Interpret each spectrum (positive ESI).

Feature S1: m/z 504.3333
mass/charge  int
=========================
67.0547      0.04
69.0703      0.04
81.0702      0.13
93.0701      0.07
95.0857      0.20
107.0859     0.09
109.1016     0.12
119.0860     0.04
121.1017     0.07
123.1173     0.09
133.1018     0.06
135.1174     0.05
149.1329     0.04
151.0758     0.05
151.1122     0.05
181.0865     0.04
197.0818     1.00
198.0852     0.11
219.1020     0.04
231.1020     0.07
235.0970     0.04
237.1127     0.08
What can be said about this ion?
Ion C29H46NO6+, likely [M+NH4]+ of C29H42O6; structure open. (p = 0.89). RT 335 s.
Fragment ions: 81.0702 C6H9+; 93.0701 C7H9+; 95.0857 C7H11+; 107.0859 C8H11+; 109.1016 C8H13+; 121.1017 C9H13+; 123.1173 C9H15+; 133.1018 C10H13+; 135.1174 C10H15+; 151.0758 C9H11O2+; 151.1122 C10H15O+; 181.0865 C10H13O3+; 197.0818 C10H13O4+; 231.1020 C14H15O3+; 235.0970 C13H15O4+; 237.1127 C13H17O4+

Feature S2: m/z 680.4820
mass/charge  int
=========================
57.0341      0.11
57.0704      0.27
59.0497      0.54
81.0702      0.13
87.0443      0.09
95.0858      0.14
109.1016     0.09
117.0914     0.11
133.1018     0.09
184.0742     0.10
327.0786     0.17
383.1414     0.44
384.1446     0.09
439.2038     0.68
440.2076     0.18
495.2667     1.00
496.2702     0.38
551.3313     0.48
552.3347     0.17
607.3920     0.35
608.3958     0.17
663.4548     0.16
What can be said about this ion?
Ion formula probably C42H67NO4P+. (p = 0.65). RT 337 s.
Ranked candidates for C42H63O4P [M+NH4]+: Tris(2,4-di-tert-butylphenyl)phosphate, CC(C)(C)c1ccc(OP(=O)(Oc2ccc(C(C)(C)C)cc2C(C)(C)C)Oc2ccc(C(C)(C)C)cc2C(C)(C)C)c(C(C)(C)C)c1 (0.19); tris(3,5-ditert-butylphenyl) phosphate, CC(C)(C)c1cc(OP(=O)(Oc2cc(C(C)(C)C)cc(C(C)(C)C)c2)Oc2cc(C(C)(C)C)cc(C(C)(C)C)c2)cc(C(C)(C)C)c1 (0.07); tris(2,5-ditert-butylphenyl) phosphate, CC(C)(C)c1ccc(C(C)(C)C)c(OP(=O)(Oc2cc(C(C)(C)C)ccc2C(C)(C)C)Oc2cc(C(C)(C)C)ccc2C(C)(C)C)c1 (0.06); other (0.68)
Fragment ions: 57.0341 C3H5O+; 57.0704 C4H9+; 59.0497 C3H7O+; 81.0702 C6H9+; 95.0858 C7H11+; 109.1016 C8H13+; 133.1018 C10H13+; 184.0742 C5H15NO4P+; 327.0786 C18H16O4P+; 383.1414 C22H24O4P+; 439.2038 C26H32O4P+; 495.2667 C30H40O4P+ (loss of C12H27N); 551.3313 C34H48O4P+ (loss of C8H19N); 607.3920 C38H56O4P+ (loss of C4H11N); 663.4548 C42H64O4P+ (loss of NH3)

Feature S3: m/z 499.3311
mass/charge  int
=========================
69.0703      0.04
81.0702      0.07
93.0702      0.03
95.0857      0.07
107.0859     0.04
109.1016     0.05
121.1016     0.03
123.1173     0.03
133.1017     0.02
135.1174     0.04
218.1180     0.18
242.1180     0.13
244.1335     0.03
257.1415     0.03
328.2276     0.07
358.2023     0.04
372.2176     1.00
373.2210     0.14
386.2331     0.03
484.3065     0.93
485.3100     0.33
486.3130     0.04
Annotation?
By mass alone: 95.0857 C7H11+, 81.0702 C6H9+. RT 338 s.

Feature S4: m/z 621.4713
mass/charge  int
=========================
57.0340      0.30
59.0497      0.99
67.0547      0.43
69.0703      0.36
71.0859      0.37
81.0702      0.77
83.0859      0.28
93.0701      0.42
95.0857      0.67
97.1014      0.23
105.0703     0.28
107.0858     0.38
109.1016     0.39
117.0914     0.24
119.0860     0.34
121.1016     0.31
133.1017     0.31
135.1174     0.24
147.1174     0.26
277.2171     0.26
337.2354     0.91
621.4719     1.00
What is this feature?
By mass alone: 147.1174 C11H15+, 135.1174 C10H15+, 133.1017 C10H13+, 121.1016 C9H13+, 119.0860 C9H11+, 117.0914 C6H13O2+, 109.1016 C8H13+, 107.0858 C8H11+, 105.0703 C8H9+, 97.1014 C7H13+, 95.0857 C7H11+, 93.0701 C7H9+, 83.0859 C6H11+, 81.0702 C6H9+, 71.0859 C5H11+, 69.0703 C5H9+, 67.0547 C5H7+, 59.0497 C3H7O+, 57.0340 C3H5O+. RT 341 s.

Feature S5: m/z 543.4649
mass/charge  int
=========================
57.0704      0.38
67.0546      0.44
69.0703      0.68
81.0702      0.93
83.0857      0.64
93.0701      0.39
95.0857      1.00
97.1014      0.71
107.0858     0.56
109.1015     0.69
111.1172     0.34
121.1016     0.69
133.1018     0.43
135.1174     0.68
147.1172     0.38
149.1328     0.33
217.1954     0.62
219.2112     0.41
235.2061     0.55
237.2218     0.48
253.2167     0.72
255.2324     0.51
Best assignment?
By mass alone: 149.1328 C11H17+, 147.1172 C11H15+, 135.1174 C10H15+, 133.1018 C10H13+, 121.1016 C9H13+, 111.1172 C8H15+, 109.1015 C8H13+, 107.0858 C8H11+, 97.1014 C7H13+, 95.0857 C7H11+, 93.0701 C7H9+, 83.0857 C6H11+, 81.0702 C6H9+, 69.0703 C5H9+, 67.0546 C5H7+, 57.0704 C4H9+. RT 342 s.

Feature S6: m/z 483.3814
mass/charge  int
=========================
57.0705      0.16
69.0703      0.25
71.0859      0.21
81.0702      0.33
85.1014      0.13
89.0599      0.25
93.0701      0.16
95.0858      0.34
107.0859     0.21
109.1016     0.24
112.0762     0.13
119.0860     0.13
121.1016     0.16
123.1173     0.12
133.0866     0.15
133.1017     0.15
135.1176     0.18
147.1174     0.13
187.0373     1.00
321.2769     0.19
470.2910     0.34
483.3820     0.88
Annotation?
By mass alone: 147.1174 C11H15+, 135.1176 C10H15+, 133.1017 C10H13+, 133.0866 C6H13O3+, 123.1173 C9H15+, 121.1016 C9H13+, 119.0860 C9H11+, 112.0762 C6H10NO+, 109.1016 C8H13+, 107.0859 C8H11+, 95.0858 C7H11+, 93.0701 C7H9+, 89.0599 C4H9O2+, 85.1014 C6H13+, 81.0702 C6H9+, 71.0859 C5H11+, 69.0703 C5H9+, 57.0705 C4H9+. RT 342 s.

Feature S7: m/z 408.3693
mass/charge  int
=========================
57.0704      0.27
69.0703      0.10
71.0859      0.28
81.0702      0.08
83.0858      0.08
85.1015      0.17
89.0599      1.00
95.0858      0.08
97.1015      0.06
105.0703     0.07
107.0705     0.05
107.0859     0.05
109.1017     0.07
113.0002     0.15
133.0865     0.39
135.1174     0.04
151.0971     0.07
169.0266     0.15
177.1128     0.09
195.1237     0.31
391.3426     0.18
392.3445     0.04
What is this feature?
[M+NH4]+ of C22H46O5; a weak lead is 2-[2-[2-(2-tetradecoxyethoxy)ethoxy]ethoxy]ethanol, CCCCCCCCCCCCCCOCCOCCOCCOCCO or something close to it. (p = 0.66). RT 343 s.
Ranked candidates for C22H46O5 [M+NH4]+: 2-[2-[2-(2-tetradecoxyethoxy)ethoxy]ethoxy]ethanol, CCCCCCCCCCCCCCOCCOCCOCCOCCO (0.66); other (0.34)
Fragment ions: 57.0704 C4H9+; 69.0703 C5H9+; 71.0859 C5H11+; 81.0702 C6H9+; 83.0858 C6H11+; 85.1015 C6H13+; 95.0858 C7H11+; 97.1015 C7H13+; 105.0703 C8H9+; 107.0705 C4H11O3+; 107.0859 C8H11+; 109.1017 C8H13+; 135.1174 C10H15+; 151.0971 C6H15O4+; 195.1237 C8H19O5+; 391.3426 C22H47O5+ (loss of NH3)

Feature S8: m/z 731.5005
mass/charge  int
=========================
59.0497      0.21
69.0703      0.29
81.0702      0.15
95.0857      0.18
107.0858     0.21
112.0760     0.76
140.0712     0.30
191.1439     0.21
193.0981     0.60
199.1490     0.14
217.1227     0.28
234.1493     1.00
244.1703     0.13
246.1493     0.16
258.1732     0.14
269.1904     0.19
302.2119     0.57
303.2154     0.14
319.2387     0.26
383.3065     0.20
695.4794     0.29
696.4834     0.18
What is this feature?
Losses from the precursor: 2 H2O to 695.4794. Formula candidates: C45H67N2O6+ (96% of fragment height). If right, neutral C45H66N2O6, [M+H]+. If C45H67N2O6+: assigned ions: 695.4794 C45H63N2O4+, 383.3065 C25H39N2O+, 319.2387 C19H31N2O2+, 302.2119 C19H28NO2+, 269.1904 C19H25O+, 246.1493 C15H20NO2+, 244.1703 C16H22NO+, 234.1493 C14H20NO2+, 217.1227 C14H17O2+, 199.1490 C15H19+, 193.0981 C10H13N2O2+, 191.1439 C13H19O+, 140.0712 C7H10NO2+, 112.0760 C6H10NO+, 107.0858 C8H11+, 95.0857 C7H11+, 81.0702 C6H9+, 69.0703 C5H9+, 59.0497 C3H7O+. RT 344 s.

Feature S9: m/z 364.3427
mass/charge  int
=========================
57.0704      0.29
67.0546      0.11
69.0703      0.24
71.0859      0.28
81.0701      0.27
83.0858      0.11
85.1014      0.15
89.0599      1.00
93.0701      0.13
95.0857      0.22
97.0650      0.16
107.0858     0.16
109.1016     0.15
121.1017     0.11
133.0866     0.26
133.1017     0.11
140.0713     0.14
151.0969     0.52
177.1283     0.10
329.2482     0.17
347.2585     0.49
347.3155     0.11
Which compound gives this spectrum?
[M+NH4]+ of C20H42O4; a weak lead is 2-[2-(2-tetradecoxyethoxy)ethoxy]ethanol, CCCCCCCCCCCCCCOCCOCCOCCO or something close to it. Class: Organooxygen compounds. This scan alone may not settle the call. (p = 0.58). RT 345 s.
Ranked candidates for C20H42O4 [M+NH4]+: 2-[2-(2-tetradecoxyethoxy)ethoxy]ethanol, CCCCCCCCCCCCCCOCCOCCOCCO (0.58); other (0.42)
Fragment ions: 57.0704 C4H9+; 67.0546 C5H7+; 69.0703 C5H9+; 71.0859 C5H11+; 81.0701 C6H9+; 83.0858 C6H11+; 85.1014 C6H13+; 93.0701 C7H9+; 95.0857 C7H11+; 97.0650 C6H9O+; 107.0858 C8H11+; 109.1016 C8H13+; 121.1017 C9H13+; 133.1017 C10H13+; 151.0969 C6H15O4+; 347.3155 C20H43O4+ (loss of NH3)

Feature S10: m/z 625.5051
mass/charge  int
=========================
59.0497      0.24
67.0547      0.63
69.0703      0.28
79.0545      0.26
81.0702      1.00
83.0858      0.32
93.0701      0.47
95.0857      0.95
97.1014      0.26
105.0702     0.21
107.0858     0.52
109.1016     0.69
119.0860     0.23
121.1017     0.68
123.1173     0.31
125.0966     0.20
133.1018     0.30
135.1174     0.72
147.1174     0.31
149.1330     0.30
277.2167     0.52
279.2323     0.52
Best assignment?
Formula candidates: C37H69O7+ (100% of fragment height). If right, neutral C37H68O7, [M+H]+. If C37H69O7+: main product ions: 279.2323 C18H31O2+, 277.2167 C18H29O2+, 149.1330 C11H17+, 147.1174 C11H15+, 135.1174 C10H15+, 133.1018 C10H13+, 125.0966 C8H13O+, 123.1173 C9H15+, 121.1017 C9H13+, 119.0860 C9H11+, 109.1016 C8H13+, 107.0858 C8H11+, 105.0702 C8H9+, 97.1014 C7H13+, 95.0857 C7H11+, 93.0701 C7H9+, 83.0858 C6H11+, 81.0702 C6H9+, 79.0545 C6H7+, 69.0703 C5H9+, 67.0547 C5H7+, 59.0497 C3H7O+. RT 346 s.

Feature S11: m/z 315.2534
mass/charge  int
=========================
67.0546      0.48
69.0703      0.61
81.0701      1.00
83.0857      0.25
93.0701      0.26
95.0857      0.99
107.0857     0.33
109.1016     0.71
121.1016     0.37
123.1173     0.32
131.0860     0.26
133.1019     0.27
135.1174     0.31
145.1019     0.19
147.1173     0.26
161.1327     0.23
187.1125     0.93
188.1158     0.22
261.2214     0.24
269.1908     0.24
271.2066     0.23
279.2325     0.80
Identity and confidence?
Ion C18H35O4+, likely [M+H]+ of C18H34O4; structure open. Class: Fatty Acyls. (p = 0.79). RT 346 s.
Fragment ions: 67.0546 C5H7+; 69.0703 C5H9+; 81.0701 C6H9+; 83.0857 C6H11+; 93.0701 C7H9+; 95.0857 C7H11+; 107.0857 C8H11+; 109.1016 C8H13+; 121.1016 C9H13+ (loss of C9H22O4); 123.1173 C9H15+ (loss of C9H20O4); 131.0860 C10H11+ (loss of C8H24O4); 133.1019 C10H13+ (loss of C8H22O4); 135.1174 C10H15+ (loss of C8H20O4); 145.1019 C11H13+ (loss of C7H22O4); 147.1173 C11H15+ (loss of C7H20O4); 161.1327 C12H17+ (loss of C6H18O4); 261.2214 C18H29O+ (loss of 3 H2O); 279.2325 C18H31O2+ (loss of 2 H2O)

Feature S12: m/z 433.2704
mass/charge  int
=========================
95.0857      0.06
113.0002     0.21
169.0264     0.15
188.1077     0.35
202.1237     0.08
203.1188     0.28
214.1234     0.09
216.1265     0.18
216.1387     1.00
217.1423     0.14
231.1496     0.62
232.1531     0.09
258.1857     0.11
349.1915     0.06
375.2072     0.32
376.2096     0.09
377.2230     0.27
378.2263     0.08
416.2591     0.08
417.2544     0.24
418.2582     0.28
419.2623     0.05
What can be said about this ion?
By mass alone: 95.0857 C7H11+. RT 347 s.

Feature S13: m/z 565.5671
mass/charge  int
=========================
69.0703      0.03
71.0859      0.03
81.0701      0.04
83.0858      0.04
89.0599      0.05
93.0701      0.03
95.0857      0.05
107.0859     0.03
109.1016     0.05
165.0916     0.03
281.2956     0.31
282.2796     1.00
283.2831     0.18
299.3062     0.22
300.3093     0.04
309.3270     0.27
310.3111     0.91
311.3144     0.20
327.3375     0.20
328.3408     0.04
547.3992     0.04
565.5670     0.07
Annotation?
[M+H]+ of C36H72N2O2; probably N-[2-(hexadecanoylamino)ethyl]octadecanamide, CCCCCCCCCCCCCCCCCC(=O)NCCNC(=O)CCCCCCCCCCCCCCC or a near isomer. (p = 0.72). RT 348 s.
Ranked candidates for C36H72N2O2 [M+H]+: N-[2-(hexadecanoylamino)ethyl]octadecanamide, CCCCCCCCCCCCCCCCCC(=O)NCCNC(=O)CCCCCCCCCCCCCCC (0.72); other (0.28)
Fragment ions: 95.0857 C7H11+; 109.1016 C8H13+; 281.2956 C18H37N2+; 282.2796 C18H36NO+; 299.3062 C18H39N2O+; 309.3270 C20H41N2+; 310.3111 C20H40NO+; 327.3375 C20H43N2O+; 565.5670 C36H73N2O2+ (precursor)

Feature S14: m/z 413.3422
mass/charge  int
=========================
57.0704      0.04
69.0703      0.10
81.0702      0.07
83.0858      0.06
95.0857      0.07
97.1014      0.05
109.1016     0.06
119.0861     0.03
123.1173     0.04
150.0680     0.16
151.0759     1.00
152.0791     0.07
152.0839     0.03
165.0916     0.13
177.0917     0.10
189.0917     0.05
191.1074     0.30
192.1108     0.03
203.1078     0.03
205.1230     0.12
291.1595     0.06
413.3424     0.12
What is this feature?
[M+H]+ of C28H44O2; a weak lead is CC(C)=CCCC(C)CCCC(C)=CCCC1(C)CCc2cc(O)c(C)c(C)c2O1 or something close to it. Class: Prenol lipids. (p = 0.51). RT 349 s.
Ranked candidates for C28H44O2 [M+H]+: CC(C)=CCCC(C)CCCC(C)=CCCC1(C)CCc2cc(O)c(C)c(C)c2O1 (0.38); CC(=CCCC1(C)CCc2c(C)c(O)cc(C)c2O1)CCC=C(C)CCCC(C)C (0.19); other (0.43)
Fragment ions: 57.0704 C4H9+; 69.0703 C5H9+; 81.0702 C6H9+; 83.0858 C6H11+; 95.0857 C7H11+; 97.1014 C7H13+; 109.1016 C8H13+; 150.0680 C9H10O2+•; 151.0759 C9H11O2+; 165.0916 C10H13O2+; 177.0917 C11H13O2+; 189.0917 C12H13O2+; 191.1074 C12H15O2+; 205.1230 C13H17O2+; 413.3424 C28H45O2+ (precursor)

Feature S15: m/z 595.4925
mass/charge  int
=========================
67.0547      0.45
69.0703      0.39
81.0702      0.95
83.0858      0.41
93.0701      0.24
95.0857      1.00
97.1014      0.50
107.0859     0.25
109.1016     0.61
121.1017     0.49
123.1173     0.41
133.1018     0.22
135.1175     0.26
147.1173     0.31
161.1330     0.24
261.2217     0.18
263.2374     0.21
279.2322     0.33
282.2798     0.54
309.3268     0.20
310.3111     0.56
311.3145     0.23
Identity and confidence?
Ion formula probably C36H67O6+. RT 350 s.
Fragment ions: 67.0547 C5H7+; 69.0703 C5H9+; 81.0702 C6H9+; 83.0858 C6H11+; 93.0701 C7H9+; 95.0857 C7H11+; 97.1014 C7H13+; 107.0859 C8H11+; 109.1016 C8H13+; 121.1017 C9H13+; 123.1173 C9H15+; 133.1018 C10H13+; 135.1175 C10H15+; 147.1173 C11H15+; 161.1330 C12H17+; 261.2217 C18H29O+; 263.2374 C18H31O+; 279.2322 C18H31O2+

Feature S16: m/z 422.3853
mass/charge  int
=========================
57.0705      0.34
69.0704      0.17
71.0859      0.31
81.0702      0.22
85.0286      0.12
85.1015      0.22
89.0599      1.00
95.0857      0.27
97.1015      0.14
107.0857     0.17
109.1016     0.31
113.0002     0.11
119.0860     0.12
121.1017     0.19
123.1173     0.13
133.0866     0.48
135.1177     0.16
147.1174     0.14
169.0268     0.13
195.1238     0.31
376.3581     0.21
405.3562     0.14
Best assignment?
Ion C23H52NO5+, likely [M+NH4]+ of C23H48O5; structure open. (p = 0.79). RT 351 s.
Ranked candidates for C23H48O5 [M+NH4]+: 2-[2-[2-(2-pentadecoxyethoxy)ethoxy]ethoxy]ethanol, CCCCCCCCCCCCCCCOCCOCCOCCOCCO (0.48); other (0.52)
Fragment ions: 57.0705 C4H9+; 69.0704 C5H9+; 71.0859 C5H11+; 81.0702 C6H9+; 85.0286 C4H5O2+; 85.1015 C6H13+; 95.0857 C7H11+; 97.1015 C7H13+; 107.0857 C8H11+; 109.1016 C8H13+; 119.0860 C9H11+; 121.1017 C9H13+; 123.1173 C9H15+; 135.1177 C10H15+; 147.1174 C11H15+; 195.1238 C8H19O5+

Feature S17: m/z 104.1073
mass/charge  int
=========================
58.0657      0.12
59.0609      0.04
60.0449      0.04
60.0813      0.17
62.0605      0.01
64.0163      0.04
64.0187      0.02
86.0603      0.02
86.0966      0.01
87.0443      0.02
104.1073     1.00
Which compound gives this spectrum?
Tentatively Choline, C[N+](C)(C)CCO (C5H14NO, [M]+). Class: Organonitrogen compounds. (p = 0.64). RT 352 s.
Ranked candidates for C5H14NO [M]+: Choline, C[N+](C)(C)CCO (0.64); other (0.36)
Fragment ions: 58.0657 C3H8N+ (loss of C2H6O); 60.0449 C2H6NO+ (loss of C3H8); 60.0813 C3H10N+ (loss of C2H4O); 104.1073 C5H14NO+ (precursor)

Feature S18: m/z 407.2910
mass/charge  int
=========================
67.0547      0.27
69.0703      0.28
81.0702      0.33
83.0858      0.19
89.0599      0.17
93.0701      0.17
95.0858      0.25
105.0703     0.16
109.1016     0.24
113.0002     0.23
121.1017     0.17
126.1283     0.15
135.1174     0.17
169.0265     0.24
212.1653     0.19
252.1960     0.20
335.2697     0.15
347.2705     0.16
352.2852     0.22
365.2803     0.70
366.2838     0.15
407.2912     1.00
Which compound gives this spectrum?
Ion formula probably C23H39N2O4+. Another ion of the same compound would help confirm this. (p = 0.52). RT 353 s.
Fragment ions: 67.0547 C5H7+; 69.0703 C5H9+; 81.0702 C6H9+; 83.0858 C6H11+; 93.0701 C7H9+; 95.0858 C7H11+; 105.0703 C8H9+; 109.1016 C8H13+; 121.1017 C9H13+; 126.1283 C8H16N+; 135.1174 C10H15+; 212.1653 C12H22NO2+ (loss of C11H17NO2); 252.1960 C15H26NO2+ (loss of C8H13NO2); 335.2697 C20H35N2O2+ (loss of C3H4O2); 347.2705 C21H35N2O2+ (loss of C2H4O2); 352.2852 C21H38NO3+ (loss of C2HNO); 365.2803 C21H37N2O3+ (loss of C2H2O); 407.2912 C23H39N2O4+ (precursor)

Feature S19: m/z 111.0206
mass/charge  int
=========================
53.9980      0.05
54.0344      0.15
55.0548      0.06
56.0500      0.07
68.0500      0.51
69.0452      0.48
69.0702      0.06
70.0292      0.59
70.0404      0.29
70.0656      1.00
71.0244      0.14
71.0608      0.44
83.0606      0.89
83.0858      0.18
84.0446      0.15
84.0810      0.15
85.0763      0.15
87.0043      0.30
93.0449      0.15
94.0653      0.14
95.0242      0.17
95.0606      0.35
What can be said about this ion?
By mass alone: 95.0242 C4H3N2O+, 71.0244 C2H3N2O+. RT 354 s.

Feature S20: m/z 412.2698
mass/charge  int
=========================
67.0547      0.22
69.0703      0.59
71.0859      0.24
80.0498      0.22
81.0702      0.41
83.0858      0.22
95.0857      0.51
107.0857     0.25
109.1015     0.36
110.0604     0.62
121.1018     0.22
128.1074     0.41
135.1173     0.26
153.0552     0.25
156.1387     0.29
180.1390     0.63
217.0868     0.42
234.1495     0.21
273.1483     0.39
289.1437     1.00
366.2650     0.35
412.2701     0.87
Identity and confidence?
Losses from the precursor: CH2O2 to 366.2650. Formula candidates: C22H38NO6+ (87% of fragment height). If right, neutral C22H37NO6, [M+H]+. If C22H38NO6+: main product ions: 366.2650 C21H36NO4+, 234.1495 C14H20NO2+, 217.0868 C13H13O3+, 180.1390 C11H18NO+, 156.1387 C9H18NO+, 153.0552 C8H9O3+, 135.1173 C10H15+, 128.1074 C7H14NO+, 121.1018 C9H13+, 110.0604 C6H8NO+, 109.1015 C8H13+, 107.0857 C8H11+, 95.0857 C7H11+, 83.0858 C6H11+, 81.0702 C6H9+, 80.0498 C5H6N+, 71.0859 C5H11+, 69.0703 C5H9+, 67.0547 C5H7+. RT 355 s.

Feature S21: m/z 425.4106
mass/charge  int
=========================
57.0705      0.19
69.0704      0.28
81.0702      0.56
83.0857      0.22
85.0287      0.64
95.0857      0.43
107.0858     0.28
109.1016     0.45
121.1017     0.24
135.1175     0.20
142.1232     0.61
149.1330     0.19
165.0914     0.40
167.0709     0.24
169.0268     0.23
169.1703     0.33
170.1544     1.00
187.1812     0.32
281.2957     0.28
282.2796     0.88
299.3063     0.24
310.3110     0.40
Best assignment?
Formula candidates: C26H53N2O2+ (92% of fragment height). If right, neutral C26H52N2O2, [M+H]+. If C26H53N2O2+: main product ions: 310.3110 C20H40NO+, 299.3063 C18H39N2O+, 282.2796 C18H36NO+, 281.2957 C18H37N2+, 187.1812 C10H23N2O+, 170.1544 C10H20NO+, 169.1703 C10H21N2+, 165.0914 C10H13O2+, 149.1330 C11H17+, 142.1232 C8H16NO+, 135.1175 C10H15+, 121.1017 C9H13+, 109.1016 C8H13+, 107.0858 C8H11+, 95.0857 C7H11+, 85.0287 C4H5O2+, 83.0857 C6H11+, 81.0702 C6H9+, 69.0704 C5H9+, 57.0705 C4H9+. RT 361 s.

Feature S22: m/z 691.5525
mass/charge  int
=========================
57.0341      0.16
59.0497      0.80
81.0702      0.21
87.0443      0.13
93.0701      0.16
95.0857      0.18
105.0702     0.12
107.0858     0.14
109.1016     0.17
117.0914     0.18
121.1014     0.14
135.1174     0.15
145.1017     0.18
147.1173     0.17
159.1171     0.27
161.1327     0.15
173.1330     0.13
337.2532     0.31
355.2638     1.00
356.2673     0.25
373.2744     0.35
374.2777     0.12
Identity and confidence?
Formula candidates: C42H75O7+ (95% of fragment height). If right, neutral C42H74O7, [M+H]+. If C42H75O7+: main product ions: 373.2744 C24H37O3+, 355.2638 C24H35O2+, 337.2532 C24H33O+, 173.1330 C13H17+, 161.1327 C12H17+, 159.1171 C12H15+, 147.1173 C11H15+, 145.1017 C11H13+, 135.1174 C10H15+, 121.1014 C9H13+, 117.0914 C6H13O2+, 109.1016 C8H13+, 107.0858 C8H11+, 105.0702 C8H9+, 95.0857 C7H11+, 93.0701 C7H9+, 87.0443 C4H7O2+, 81.0702 C6H9+, 59.0497 C3H7O+, 57.0341 C3H5O+. RT 362 s.

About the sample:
Sample origin: Mus musculus
Acquired on: Q-Exactive
Genotype: Apoe knockout
Material: feces
Project: ApoEKO IHC mousegut
